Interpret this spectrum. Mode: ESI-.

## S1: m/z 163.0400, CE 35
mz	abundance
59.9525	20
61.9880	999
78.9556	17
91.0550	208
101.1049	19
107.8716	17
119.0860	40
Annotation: Best ion formula, uncertain: C9H7O3-. Some main peaks are unassigned, so the spectrum may be mixed. The spectrum may be mixed. tR 1.2 min.

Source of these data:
Organism: Vibrio cholerae
Acquired on: Thermo Fusion Orbitrap
Material: bacterial cells
Method: hilic neg
Strain: N16961 background
Sample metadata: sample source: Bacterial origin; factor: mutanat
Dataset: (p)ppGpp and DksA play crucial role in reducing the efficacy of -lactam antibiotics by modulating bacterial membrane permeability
